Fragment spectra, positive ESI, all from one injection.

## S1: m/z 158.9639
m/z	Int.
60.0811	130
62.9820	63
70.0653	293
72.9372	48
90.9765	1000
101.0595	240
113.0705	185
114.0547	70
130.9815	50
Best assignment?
No annotation. RT = 0.3 min

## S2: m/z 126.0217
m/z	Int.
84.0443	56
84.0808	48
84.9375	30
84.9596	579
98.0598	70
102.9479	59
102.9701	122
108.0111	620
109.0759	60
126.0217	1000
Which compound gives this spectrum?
[M+H]+ of C2H7NO3S: Taurine, NCCS(=O)(=O)O. RT = 0.4 min

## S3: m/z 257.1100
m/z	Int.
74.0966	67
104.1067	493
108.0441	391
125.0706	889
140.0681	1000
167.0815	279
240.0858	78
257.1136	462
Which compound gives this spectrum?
Best ion formula, uncertain: C11H17N2O5+. RT = 0.4 min.
Assigned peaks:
  m/z 257.1136 precursor
  m/z 240.0858 C11H14NO5+ (loss of NH3)
  m/z 167.0815 C8H11N2O2+ (loss of C3H6O3)
  m/z 125.0706 C6H9N2O+
  m/z 108.0441 C6H6NO+
  m/z 104.1067 C5H14NO+
  m/z 74.0966 C4H12N+
Ranked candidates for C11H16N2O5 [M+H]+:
  1-(beta-Ribofuranosyl)-1,4-dihydronicotinamide, NC(=O)C1=CN(C2OC(CO)C(O)C2O)C=CC1 (12%)
  C=C1NC(=O)C(C)=CN1C1OC(CO)C(O)C1O (4%)
  NC(=O)C1=CN(C2OC(CO)C(O)C2O)CC=C1 (3%)
  not listed (81%)

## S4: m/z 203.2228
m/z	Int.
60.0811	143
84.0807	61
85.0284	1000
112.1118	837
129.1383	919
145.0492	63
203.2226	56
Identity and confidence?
[M+H]+ of C10H26N4: Spermine, NCCCNCCCCNCCCN. Much of the strong signal is not assigned to this ion. RT = 0.5 min

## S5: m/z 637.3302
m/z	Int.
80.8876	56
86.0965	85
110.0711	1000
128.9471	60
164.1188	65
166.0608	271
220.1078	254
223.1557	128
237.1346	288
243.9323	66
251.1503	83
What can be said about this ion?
Small ions: 110.0711 C5H8N3+, 86.0965 C5H12N+. RT = 2.0 min

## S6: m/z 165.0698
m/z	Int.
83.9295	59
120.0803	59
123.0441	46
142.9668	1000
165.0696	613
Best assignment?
Best ion formula, uncertain: C13H9+. May be an in-source fragment. RT = 2.0 min

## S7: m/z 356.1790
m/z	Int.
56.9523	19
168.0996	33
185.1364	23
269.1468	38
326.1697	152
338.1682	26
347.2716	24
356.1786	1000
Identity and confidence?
Best ion formula, uncertain: C14H27N3NaO6+. This scan alone may not settle the call. RT = 2.3 min

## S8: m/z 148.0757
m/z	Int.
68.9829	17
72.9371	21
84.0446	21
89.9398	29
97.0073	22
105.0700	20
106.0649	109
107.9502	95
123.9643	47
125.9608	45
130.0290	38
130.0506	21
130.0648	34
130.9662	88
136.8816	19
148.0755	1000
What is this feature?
Ion formula C9H10NO+; adduct and structure open. This scan alone may not settle the call. RT = 3.0 min

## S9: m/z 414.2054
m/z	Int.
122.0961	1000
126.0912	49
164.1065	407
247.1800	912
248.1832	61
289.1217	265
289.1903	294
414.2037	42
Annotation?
Small ions: 164.1065 C10H14NO+, 122.0961 C8H12N+. Candidate ion formulas, none certain: C19H32N3O5S+ 0.42. RT = 3.2 min

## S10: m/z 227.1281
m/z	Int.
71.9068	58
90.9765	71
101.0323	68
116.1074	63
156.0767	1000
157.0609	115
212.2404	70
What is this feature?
Small ions: 157.0609 C6H9N2O3+, 116.1074 C6H14NO+. RT = 3.5 min

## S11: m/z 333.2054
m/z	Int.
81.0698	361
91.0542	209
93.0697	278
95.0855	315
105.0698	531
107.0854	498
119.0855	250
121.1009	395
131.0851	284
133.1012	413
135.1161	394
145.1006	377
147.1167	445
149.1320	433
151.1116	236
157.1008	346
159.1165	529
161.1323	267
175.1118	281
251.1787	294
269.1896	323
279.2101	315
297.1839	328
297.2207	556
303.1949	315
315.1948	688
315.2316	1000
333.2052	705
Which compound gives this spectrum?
C20H29O4+; most likely C20H28O4 as [M+H]+. No structure assigned. RT = 4.0 min.
Assigned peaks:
  m/z 333.2052 precursor
  m/z 315.1948 C20H27O3+ (loss of H2O)
  m/z 303.1949 C19H27O3+ (loss of CH2O)
  m/z 297.1839 C20H25O2+ (loss of 2 H2O)
  m/z 269.1896 C19H25O+ (loss of CH2O2 + H2O)
  m/z 251.1787 C19H23+ (loss of CH6O4)
  m/z 175.1118 C12H15O+
  m/z 161.1323 C12H17+
  m/z 159.1165 C12H15+
  m/z 157.1008 C12H13+
  m/z 151.1116 C10H15O+
  m/z 149.1320 C11H17+
  m/z 147.1167 C11H15+
  m/z 145.1006 C11H13+
  m/z 135.1161 C10H15+
  m/z 133.1012 C10H13+
  m/z 131.0851 C10H11+
  m/z 121.1009 C9H13+
  m/z 119.0855 C9H11+
  m/z 107.0854 C8H11+
  m/z 105.0698 C8H9+
  m/z 95.0855 C7H11+
  m/z 93.0697 C7H9+
  m/z 91.0542 C7H7+
  m/z 81.0698 C6H9+
Ranked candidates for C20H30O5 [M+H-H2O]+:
  Andrographolide, C=C1CCC2C(C)(CO)C(O)CCC2(C)C1CC=C1C(=O)OCC1O (12%)
  not listed (88%)

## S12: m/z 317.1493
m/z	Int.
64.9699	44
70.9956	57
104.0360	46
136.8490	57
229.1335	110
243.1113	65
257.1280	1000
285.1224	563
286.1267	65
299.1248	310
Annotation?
C17H21N2O4+; most likely C17H20N2O4 as [M+H]+. No structure assigned. RT = 4.1 min.
Assigned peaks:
  m/z 285.1224 C16H17N2O3+ (loss of CH4O)
  m/z 257.1280 C15H17N2O2+ (loss of C2H4O2)
  m/z 243.1113 C14H15N2O2+ (loss of C3H6O2)
  m/z 229.1335 C14H17N2O+ (loss of C3H4O3)

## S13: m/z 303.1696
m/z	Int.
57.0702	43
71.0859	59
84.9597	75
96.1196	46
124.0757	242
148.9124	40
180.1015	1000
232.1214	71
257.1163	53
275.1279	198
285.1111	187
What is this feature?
C17H23N2O3+; most likely C17H22N2O3 as [M+H]+. No structure assigned. RT = 4.2 min.
Assigned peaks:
  m/z 257.1163 C16H17O3+ (loss of CH6N2)
  m/z 180.1015 C10H14NO2+
  m/z 124.0757 C7H10NO+
  m/z 71.0859 C5H11+
  m/z 57.0702 C4H9+

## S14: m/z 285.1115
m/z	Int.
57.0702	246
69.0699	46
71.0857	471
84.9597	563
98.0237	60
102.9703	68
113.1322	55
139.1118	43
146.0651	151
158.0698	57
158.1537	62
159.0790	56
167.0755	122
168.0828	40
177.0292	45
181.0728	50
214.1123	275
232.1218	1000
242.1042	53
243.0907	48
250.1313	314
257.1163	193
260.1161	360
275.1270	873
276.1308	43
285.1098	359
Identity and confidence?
Probably not a sample metabolite as such: calcium adduct ion, CaC11H21N2O4+. RT = 4.2 min

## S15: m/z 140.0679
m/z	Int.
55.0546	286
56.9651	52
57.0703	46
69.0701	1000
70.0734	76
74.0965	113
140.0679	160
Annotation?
Tentatively Amyl nitrite, CC(C)CCON=O or a related isomer (C5H11NO2, [M+Na]+). RT = 4.2 min.
Assigned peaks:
  m/z 140.0679 precursor
  m/z 69.0701 C5H9+ (loss of H2NNaO2)
  m/z 57.0703 C4H9+ (loss of CH2NNaO2)
  m/z 55.0546 C4H7+ (loss of CH4NNaO2)
Ranked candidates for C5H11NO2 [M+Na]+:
  Amyl nitrite, CC(C)CCON=O (68%)
  1-nitropentane, CCCCC[N+](=O)[O-] (6%)
  not listed (26%)

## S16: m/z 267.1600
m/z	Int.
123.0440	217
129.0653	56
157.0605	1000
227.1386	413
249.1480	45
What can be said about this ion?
Best ion formula, uncertain: C15H23O4+. Much of the strong signal is not assigned to this ion. RT = 4.5 min

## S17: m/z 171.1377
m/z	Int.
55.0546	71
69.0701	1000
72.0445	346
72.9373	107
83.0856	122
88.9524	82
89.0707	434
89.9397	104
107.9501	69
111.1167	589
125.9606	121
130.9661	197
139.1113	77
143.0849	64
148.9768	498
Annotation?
Ion formula C10H19O2+; adduct and structure open. RT = 4.5 min

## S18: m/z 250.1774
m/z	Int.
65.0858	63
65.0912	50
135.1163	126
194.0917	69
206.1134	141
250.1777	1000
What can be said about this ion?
Ion formula C13H25NNaO2+; adduct and structure open. Another ion of the same compound would help confirm this. RT = 4.7 min

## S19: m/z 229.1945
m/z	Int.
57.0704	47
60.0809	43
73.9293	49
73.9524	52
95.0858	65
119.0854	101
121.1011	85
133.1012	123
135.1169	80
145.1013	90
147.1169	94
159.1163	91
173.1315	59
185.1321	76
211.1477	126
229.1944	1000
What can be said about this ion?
Ion formula C17H25+; adduct and structure open. RT = 5.2 min.
Assigned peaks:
  m/z 229.1944 precursor
  m/z 185.1321 C14H17+ (loss of C3H8)
  m/z 173.1315 C13H17+ (loss of C4H8)
  m/z 159.1163 C12H15+ (loss of C5H10)
  m/z 147.1169 C11H15+ (loss of C6H10)
  m/z 145.1013 C11H13+ (loss of C6H12)
  m/z 135.1169 C10H15+ (loss of C7H10)
  m/z 133.1012 C10H13+ (loss of C7H12)
  m/z 121.1011 C9H13+
  m/z 119.0854 C9H11+
  m/z 95.0858 C7H11+
  m/z 57.0704 C4H9+

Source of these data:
Source: Rattus norvegicus
Mass spectrometer: Q Exactive
Method: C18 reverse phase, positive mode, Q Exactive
Material: cecum
Extract: 50% MeOH
Setting: site NY
Data set: CMI - SEED - Cecum Metabolomics
Repository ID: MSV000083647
